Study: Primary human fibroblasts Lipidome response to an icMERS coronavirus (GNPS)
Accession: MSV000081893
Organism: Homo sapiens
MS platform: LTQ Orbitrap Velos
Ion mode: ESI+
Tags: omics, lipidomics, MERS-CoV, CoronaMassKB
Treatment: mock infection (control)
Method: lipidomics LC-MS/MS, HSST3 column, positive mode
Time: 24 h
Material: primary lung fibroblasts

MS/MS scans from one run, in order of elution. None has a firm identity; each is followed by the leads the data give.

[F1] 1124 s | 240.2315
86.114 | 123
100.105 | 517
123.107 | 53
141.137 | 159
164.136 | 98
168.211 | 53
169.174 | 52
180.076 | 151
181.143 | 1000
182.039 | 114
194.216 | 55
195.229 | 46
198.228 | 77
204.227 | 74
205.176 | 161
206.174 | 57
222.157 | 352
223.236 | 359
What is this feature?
Tentative composition C15H30NO+. This scan alone may not settle the call. Much of the strong signal is not assigned to this ion.

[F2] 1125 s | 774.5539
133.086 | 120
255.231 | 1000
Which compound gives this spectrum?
Tentatively CCCCCCCCCCCCCC(=O)OCCOCCOCCOCCOCCOCCOCCOCCOCCOCCOCCOCCO or a related isomer (C38H76O14, [M+NH4]+).
Possible structures for C38H76O14 [M+NH4]+ (probability): CCCCCCCCCCCCCC(=O)OCCOCCOCCOCCOCCOCCOCCOCCOCCOCCOCCOCCO, p=32% | other, p=68%
Peaks: 255.231 C16H31O2+ | 133.086 C6H13O3+

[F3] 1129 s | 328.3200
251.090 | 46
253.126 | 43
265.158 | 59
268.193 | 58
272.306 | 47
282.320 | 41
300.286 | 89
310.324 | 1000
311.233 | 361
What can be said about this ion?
Tentative composition C20H42NO2+. Much of the strong signal is not assigned to this ion.

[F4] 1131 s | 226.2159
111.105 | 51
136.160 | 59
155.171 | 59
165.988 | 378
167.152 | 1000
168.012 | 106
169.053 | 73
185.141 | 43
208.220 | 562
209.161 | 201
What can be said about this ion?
Tentative composition C14H28NO+. This scan alone may not settle the call. Much of the strong signal is not assigned to this ion.

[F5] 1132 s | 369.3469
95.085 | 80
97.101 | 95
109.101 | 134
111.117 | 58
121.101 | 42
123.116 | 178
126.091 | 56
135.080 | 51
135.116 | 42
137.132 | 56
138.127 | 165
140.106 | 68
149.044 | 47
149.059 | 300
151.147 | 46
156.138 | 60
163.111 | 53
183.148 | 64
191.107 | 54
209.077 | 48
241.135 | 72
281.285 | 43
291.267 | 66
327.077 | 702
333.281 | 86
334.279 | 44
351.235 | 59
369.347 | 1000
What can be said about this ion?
By mass alone: 151.147 C11H19+, 138.127 C9H16N+, 137.132 C10H17+, 135.116 C10H15+, 126.091 C7H12NO+, 123.116 C9H15+, 121.101 C9H13+, 111.117 C8H15+, 109.101 C8H13+, 97.101 C7H13+, 95.085 C7H11+. No formula scored well. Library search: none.

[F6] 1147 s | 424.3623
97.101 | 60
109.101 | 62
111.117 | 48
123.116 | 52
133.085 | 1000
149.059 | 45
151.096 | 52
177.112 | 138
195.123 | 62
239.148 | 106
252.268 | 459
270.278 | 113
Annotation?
Likely Laureth-5, CCCCCCCCCCCCOCCOCCOCCOCCOCCO or a close isomer (C22H46O6, [M+NH4]+). Likely class: Organooxygen compounds.
Possible structures for C22H46O6 [M+NH4]+ (probability): Laureth-5, CCCCCCCCCCCCOCCOCCOCCOCCOCCO, p=46% | other, p=54%
Peaks: 239.148 C10H23O6+ | 195.123 C8H19O5+ | 151.096 C6H15O4+ | 123.116 C9H15+ | 111.117 C8H15+ | 109.101 C8H13+ | 97.101 C7H13+

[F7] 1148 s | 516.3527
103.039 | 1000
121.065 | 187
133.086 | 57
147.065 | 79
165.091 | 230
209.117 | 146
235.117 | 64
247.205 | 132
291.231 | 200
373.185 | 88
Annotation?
Ion C27H50NO8+, likely [M+NH4]+ of C27H46O8; structure open. This scan alone may not settle the call.
Possible structures for C27H46O8 [M+NH4]+ (probability): CCCCCCCCCc1ccc(OCCOCCOCCOCCOCCOCC(=O)O)cc1, p=26% | CCCCCCC(C)(C)c1ccc(OCCOCCOCCOCCOCCOCC(=O)O)cc1 (in silico), p=5% | CCC(C)CCC(CC)c1ccc(OCCOCCOCCOCCOCCOCC(=O)O)cc1, p=3% | other, p=66%
Peaks: 373.185 C18H29O8+ | 291.231 C19H31O2+ | 247.205 C17H27O+ | 235.117 C10H19O6+ | 209.117 C12H17O3+ | 165.091 C10H13O2+ | 147.065 C6H11O4+ | 121.065 C8H9O+ | 103.039 C4H7O3+

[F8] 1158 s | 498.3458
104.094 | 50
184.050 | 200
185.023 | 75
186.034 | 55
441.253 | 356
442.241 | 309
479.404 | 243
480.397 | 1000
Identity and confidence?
Tentative composition C24H51NO7P+. What was isolated is the M+2 isotope of that ion.

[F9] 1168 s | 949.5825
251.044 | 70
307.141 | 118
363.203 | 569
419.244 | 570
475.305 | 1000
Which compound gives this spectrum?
Tentative composition C56H87O8P2+. This scan alone may not settle the call.

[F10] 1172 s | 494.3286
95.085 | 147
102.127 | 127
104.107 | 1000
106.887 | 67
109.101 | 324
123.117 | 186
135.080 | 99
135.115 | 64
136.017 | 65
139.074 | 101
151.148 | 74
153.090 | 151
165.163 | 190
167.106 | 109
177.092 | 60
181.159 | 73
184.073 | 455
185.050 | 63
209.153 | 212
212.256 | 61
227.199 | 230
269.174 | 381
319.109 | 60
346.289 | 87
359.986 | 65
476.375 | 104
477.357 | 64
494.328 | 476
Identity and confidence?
Candidate ion formulas, none certain: C28H48NO4S+ (87% of fragment height). Assuming C28H48NO4S+: fragment formulas: 269.174 C15H25O4+, 227.199 C14H27O2+, 209.153 C13H21O2+, 167.106 C10H15O2+, 165.163 C12H21+, 153.090 C9H13O2+, 151.148 C11H19+, 139.074 C8H11O2+, 135.080 C9H11O+, 123.117 C9H15+, 109.101 C8H13+, 104.107 C5H14NO+, 102.127 C6H16N+, 95.085 C7H11+. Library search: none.

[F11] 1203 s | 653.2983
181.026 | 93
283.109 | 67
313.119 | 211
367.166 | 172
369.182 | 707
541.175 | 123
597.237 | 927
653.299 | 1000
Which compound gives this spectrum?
Tentative composition C33H51O9P2+.
Peaks: 653.299 C33H51O9P2+ precursor | 597.237 C29H43O9P2+ | 541.175 C25H35O9P2+ | 369.182 C19H30O5P+ | 367.166 C19H28O5P+ | 313.119 C15H22O5P+ | 283.109 C14H20O4P+ | 181.026 C5H10O5P+

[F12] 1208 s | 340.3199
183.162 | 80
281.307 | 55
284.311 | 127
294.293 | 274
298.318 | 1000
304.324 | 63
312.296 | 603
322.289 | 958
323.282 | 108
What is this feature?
Tentative composition C21H42NO2+.

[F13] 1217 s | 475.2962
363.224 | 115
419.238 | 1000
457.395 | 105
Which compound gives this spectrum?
Composition C28H44O4P+; not identified further. This scan alone may not settle the call.

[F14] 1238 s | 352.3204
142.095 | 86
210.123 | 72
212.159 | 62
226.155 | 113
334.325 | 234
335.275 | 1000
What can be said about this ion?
Tentative composition C22H42NO2+. This scan alone may not settle the call. Much of the strong signal is not assigned to this ion.

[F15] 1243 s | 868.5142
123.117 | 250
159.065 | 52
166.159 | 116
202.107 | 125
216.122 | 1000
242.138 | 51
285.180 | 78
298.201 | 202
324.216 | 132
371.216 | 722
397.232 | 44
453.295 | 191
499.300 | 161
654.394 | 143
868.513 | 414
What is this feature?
By mass alone: 166.159 C11H20N+, 123.117 C9H15+. No formula scored well. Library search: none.
